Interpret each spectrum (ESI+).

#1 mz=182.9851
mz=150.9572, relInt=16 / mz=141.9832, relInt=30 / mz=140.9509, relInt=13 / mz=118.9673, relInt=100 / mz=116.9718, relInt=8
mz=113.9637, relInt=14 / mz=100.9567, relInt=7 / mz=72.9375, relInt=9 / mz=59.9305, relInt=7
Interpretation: Reads as inorganic or metal-containing ion. (p = 0.80). It comes off at 5.8 min.

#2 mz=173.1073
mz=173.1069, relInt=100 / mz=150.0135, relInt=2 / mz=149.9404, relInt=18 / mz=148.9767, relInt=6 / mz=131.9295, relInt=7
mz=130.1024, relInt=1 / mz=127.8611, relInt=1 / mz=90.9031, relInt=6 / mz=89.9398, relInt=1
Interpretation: Reads as inorganic or metal-containing ion. (p = 0.80). It comes off at 6.0 min.

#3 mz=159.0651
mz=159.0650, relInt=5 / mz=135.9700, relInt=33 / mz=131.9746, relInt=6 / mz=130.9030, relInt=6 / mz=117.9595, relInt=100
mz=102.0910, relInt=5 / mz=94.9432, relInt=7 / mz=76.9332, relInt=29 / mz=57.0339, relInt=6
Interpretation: Reads as inorganic or metal-containing ion. (p = 0.80). It comes off at 5.3 min.

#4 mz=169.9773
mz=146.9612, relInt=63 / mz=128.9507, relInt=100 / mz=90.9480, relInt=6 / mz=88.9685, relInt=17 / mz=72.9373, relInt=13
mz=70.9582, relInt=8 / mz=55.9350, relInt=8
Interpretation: Reads as inorganic or metal-containing ion. (p = 0.80). It comes off at 5.7 min.

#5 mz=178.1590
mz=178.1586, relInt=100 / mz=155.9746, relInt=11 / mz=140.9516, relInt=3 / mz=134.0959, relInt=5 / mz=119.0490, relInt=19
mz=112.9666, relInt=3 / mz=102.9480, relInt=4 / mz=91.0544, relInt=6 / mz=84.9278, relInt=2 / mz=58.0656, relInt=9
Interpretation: Main product ions: 134.0959 C9H12N+, 91.0544 C7H7+, 58.0656 C3H8N+. Ion formula probably C12H20N+. It comes off at 5.4 min.

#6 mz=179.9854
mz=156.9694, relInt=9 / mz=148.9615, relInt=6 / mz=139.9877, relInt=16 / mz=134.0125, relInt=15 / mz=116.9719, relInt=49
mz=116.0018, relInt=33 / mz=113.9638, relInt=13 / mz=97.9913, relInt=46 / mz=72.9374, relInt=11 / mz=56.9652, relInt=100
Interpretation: Reads as inorganic or metal-containing ion. (p = 0.80). It comes off at 6.1 min.

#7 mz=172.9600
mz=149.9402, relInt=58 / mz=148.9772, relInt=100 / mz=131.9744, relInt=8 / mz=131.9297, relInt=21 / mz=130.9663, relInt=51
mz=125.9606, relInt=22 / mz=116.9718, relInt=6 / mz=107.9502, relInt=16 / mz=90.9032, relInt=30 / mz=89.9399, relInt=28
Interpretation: Reads as inorganic or metal-containing ion. (p = 0.80). It comes off at 5.3 min.

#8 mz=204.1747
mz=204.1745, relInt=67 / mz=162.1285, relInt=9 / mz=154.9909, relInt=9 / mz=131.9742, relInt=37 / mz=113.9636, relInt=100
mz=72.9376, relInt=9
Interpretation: Ion formula probably C14H22N+. This ion alone may not settle the call. Much of the strong signal is not assigned to this ion. It comes off at 5.8 min.

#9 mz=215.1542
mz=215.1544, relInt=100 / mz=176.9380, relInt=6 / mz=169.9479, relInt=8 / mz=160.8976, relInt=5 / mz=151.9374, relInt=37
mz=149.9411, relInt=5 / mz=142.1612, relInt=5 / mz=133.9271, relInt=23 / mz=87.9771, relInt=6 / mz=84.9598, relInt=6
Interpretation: Reads as inorganic or metal-containing ion. (p = 0.80). It comes off at 6.0 min.

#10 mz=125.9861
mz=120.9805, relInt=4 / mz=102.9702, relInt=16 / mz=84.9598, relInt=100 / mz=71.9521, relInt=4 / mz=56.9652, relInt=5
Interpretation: Likely calcium adduct ion: CaC3H4NO2+. (p = 0.65). It comes off at 5.5 min.

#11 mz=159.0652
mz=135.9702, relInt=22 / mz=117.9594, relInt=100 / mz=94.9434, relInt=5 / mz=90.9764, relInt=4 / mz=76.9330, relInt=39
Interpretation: Reads as inorganic or metal-containing ion. (p = 0.80). It comes off at 5.8 min.

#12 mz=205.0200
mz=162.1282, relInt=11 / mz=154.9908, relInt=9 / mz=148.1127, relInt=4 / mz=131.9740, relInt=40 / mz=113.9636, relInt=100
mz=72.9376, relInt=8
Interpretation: Reads as inorganic or metal-containing ion. (p = 0.80). It comes off at 6.0 min.

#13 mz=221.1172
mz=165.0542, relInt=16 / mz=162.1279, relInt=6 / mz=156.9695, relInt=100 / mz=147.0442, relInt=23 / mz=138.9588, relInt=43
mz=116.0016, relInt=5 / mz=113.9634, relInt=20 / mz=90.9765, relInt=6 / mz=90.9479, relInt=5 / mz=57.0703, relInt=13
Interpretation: Losses from the precursor: C4H8 to 165.0542. Ion C13H17O3+, likely [M+H]+ of C13H16O3; structure open. Much of the strong signal is not assigned to this ion. It comes off at 6.0 min.

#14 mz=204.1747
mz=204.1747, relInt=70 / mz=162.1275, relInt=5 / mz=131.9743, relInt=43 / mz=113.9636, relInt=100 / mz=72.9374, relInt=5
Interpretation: Ion formula probably C14H22N+. This ion alone may not settle the call. Much of the strong signal is not assigned to this ion. It comes off at 5.2 min.

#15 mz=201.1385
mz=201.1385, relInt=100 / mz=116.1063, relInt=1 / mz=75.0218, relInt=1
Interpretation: Composition C13H17N2+; not identified further. This scan alone may not settle the call. It comes off at 6.0 min.

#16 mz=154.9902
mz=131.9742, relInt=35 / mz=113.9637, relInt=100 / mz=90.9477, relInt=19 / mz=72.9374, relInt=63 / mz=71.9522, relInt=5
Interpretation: Reads as inorganic or metal-containing ion. (p = 0.80). It comes off at 6.1 min.

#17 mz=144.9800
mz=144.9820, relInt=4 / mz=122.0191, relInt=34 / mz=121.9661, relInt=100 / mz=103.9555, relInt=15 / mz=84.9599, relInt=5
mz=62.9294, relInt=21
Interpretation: Reads as inorganic or metal-containing ion. (p = 0.80). It comes off at 5.8 min.

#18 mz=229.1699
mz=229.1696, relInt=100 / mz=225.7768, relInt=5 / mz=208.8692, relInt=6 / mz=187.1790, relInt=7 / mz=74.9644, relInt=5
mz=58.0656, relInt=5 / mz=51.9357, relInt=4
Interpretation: Ion formula probably C15H21N2+. This scan alone may not settle the call. It comes off at 5.6 min.

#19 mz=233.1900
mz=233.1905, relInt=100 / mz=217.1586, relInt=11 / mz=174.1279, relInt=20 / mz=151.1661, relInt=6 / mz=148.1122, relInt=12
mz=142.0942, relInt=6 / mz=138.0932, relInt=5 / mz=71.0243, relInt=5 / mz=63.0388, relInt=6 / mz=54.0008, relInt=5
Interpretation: Ion formula probably C16H25O+. This scan alone may not settle the call. It comes off at 5.8 min.

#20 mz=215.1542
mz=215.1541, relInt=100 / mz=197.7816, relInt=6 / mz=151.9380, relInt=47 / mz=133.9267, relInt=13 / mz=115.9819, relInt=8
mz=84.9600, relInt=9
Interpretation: Reads as inorganic or metal-containing ion. This scan alone may not settle the call. (p = 0.78). It comes off at 5.5 min.

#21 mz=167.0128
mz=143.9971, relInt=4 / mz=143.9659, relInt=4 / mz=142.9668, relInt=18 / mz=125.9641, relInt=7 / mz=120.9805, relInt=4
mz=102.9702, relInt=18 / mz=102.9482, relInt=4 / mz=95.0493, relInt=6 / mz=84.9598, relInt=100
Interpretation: Reads as inorganic or metal-containing ion. (p = 0.80). It comes off at 5.8 min.

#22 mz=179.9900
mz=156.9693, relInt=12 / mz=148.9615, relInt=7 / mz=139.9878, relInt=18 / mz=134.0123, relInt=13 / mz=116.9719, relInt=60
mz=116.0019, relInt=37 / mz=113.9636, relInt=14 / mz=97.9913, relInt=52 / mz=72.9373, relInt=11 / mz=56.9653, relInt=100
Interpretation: Reads as inorganic or metal-containing ion. (p = 0.80). It comes off at 6.0 min.

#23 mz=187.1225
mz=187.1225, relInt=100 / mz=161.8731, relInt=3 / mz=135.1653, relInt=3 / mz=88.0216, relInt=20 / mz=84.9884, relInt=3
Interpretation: Composition C12H15N2+; not identified further. This scan alone may not settle the call. It comes off at 5.5 min.

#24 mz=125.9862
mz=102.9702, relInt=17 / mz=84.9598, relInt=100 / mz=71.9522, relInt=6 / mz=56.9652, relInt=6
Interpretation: Likely calcium adduct ion: CaC3H4NO2+. (p = 0.65). It comes off at 5.8 min.

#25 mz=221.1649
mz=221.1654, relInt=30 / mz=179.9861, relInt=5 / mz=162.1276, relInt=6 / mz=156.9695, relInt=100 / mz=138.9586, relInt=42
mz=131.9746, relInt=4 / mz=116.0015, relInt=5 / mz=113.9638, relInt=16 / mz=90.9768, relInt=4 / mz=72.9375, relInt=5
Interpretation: Reads as inorganic or metal-containing ion. (p = 0.80). It comes off at 5.7 min.

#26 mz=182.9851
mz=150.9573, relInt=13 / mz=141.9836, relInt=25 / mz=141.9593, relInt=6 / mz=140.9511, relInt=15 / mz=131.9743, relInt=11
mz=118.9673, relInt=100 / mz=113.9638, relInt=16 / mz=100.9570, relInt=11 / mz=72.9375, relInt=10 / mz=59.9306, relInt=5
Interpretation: Reads as inorganic or metal-containing ion. (p = 0.80). It comes off at 5.5 min.

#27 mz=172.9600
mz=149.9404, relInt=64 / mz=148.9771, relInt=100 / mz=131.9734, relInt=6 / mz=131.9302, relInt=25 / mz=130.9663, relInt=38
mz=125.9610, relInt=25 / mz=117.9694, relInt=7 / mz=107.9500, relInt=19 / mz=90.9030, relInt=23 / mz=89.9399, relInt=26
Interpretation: Reads as inorganic or metal-containing ion. (p = 0.80). It comes off at 5.8 min.

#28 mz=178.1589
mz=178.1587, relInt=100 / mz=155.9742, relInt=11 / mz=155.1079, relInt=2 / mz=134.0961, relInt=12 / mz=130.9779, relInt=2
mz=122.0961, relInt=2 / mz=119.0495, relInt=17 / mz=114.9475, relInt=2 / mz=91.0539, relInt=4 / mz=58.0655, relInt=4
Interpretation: Losses from the precursor: C4H8 to 122.0961. Ion formula probably C12H20N+. It comes off at 6.1 min.

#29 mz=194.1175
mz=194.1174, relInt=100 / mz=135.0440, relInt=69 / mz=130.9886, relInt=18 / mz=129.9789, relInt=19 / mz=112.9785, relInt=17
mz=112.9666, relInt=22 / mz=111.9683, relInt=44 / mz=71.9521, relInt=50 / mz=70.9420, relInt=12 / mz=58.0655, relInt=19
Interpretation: Losses from the precursor: C3H9N to 135.0440. Ion C11H16NO2+, likely [M]+ of C11H16NO2; structure open. It comes off at 5.8 min.

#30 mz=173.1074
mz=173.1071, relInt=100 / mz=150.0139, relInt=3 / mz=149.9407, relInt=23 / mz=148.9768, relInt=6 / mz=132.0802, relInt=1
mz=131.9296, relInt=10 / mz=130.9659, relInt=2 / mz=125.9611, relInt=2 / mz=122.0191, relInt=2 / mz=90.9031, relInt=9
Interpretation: Reads as inorganic or metal-containing ion. (p = 0.80). It comes off at 5.7 min.

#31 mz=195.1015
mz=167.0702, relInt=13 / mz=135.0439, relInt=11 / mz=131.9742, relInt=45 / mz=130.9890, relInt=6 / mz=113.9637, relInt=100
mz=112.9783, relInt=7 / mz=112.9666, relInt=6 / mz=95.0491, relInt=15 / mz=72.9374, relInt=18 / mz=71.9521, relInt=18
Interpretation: Losses from the precursor: C2H4 to 167.0702. Fragment formulas: 167.0702 C9H11O3+, 135.0439 C8H7O2+, 95.0491 C6H7O+. Ion C11H15O3+, likely [M+H]+ of C11H14O3; structure open. Much of the strong signal is not assigned to this ion. It comes off at 5.5 min.

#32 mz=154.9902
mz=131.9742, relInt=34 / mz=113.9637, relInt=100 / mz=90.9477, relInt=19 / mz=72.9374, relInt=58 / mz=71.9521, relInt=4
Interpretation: Reads as inorganic or metal-containing ion. (p = 0.80). It comes off at 5.4 min.

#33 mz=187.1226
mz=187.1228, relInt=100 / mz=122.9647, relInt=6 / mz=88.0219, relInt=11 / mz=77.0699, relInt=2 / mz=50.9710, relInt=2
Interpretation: Ion formula probably C12H15N2+. This scan alone may not settle the call. It comes off at 5.9 min.

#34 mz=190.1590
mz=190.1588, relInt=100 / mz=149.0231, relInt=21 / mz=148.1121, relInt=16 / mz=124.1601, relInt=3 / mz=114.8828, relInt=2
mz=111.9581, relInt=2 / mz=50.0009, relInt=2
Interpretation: Losses from the precursor: C3H6 to 148.1121. Composition C13H20N+; not identified further. This scan alone may not settle the call. It comes off at 5.7 min.

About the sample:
Acquired on: Q Exactive
Study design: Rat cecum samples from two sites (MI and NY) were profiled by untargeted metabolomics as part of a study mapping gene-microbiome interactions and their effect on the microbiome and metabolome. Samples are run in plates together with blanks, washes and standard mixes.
Run type: blank
Method: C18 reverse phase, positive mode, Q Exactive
Title: CMI - SEED - Cecum Metabolomics
Repository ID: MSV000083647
